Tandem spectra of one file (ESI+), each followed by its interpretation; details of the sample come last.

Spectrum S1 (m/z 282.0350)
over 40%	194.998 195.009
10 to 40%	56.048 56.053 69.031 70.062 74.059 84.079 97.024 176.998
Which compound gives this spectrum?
The ion is C6H14NNaO8P+. Another ion of the same compound would help confirm this. Observed at 421 s.

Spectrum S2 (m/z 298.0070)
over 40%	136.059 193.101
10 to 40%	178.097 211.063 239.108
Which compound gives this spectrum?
Tentative composition C6H14KNO8P+. Another ion of the same compound would help confirm this. Some main peaks are unassigned, so the spectrum may be mixed. The spectrum may be mixed. Observed at 420 s.

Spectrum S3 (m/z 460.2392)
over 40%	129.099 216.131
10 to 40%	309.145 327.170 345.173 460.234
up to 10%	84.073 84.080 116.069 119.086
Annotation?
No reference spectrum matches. Formula: undetermined. Fragments with one fitting formula: 119.086 C9H11+, 84.080 C5H10N+. Observed at 422 s.

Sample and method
Source: Homo sapiens
Acquired on: ABI Sciex 6600 TripleTOF
Genotype: wild type
Strain: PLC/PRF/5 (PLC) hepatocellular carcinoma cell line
Material: Cultured cells
Sample: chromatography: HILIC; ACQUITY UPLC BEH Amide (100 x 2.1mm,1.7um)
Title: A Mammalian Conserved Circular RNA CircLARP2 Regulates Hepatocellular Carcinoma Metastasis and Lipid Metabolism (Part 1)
